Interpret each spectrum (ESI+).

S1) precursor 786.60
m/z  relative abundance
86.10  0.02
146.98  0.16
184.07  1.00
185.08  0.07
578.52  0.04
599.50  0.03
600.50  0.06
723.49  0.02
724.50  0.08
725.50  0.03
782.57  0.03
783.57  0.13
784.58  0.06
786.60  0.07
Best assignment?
The ion is C44H85NO8P+. Class: Glycerophospholipids. A better scan would help confirm this. Retention time: 9.5 min.

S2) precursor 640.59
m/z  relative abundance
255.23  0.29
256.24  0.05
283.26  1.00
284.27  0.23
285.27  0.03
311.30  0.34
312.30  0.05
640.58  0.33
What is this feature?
Ion formula probably C39H78NO5+. Retention time: 9.5 min.

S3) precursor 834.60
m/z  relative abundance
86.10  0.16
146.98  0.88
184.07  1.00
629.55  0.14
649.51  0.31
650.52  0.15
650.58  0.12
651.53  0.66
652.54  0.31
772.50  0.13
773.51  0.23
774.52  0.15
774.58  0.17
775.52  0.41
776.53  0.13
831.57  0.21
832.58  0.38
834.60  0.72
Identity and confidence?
Tentatively the lipid PC 40:6 (C48H84NO8P, [M+H]+). A better scan would help confirm this. Retention time: 9.7 min.

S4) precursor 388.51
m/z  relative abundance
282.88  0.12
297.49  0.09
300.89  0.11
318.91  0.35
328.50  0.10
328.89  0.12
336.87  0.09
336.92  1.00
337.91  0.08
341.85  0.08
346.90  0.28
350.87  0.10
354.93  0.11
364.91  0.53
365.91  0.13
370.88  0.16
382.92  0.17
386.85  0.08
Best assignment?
Likely inorganic or metal-containing ion. A better scan would help confirm this. Retention time: 12.5 min.

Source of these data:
Source: Mus musculus
Mass spectrometer: impact
Preparation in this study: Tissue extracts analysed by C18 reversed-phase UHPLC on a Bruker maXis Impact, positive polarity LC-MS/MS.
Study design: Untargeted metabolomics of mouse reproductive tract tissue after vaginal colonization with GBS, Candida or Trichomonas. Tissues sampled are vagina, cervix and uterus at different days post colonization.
Sample: material: cervix; treatment: GBS colonization; method: C18 RP-UHPLC positive maXis Impact
Repository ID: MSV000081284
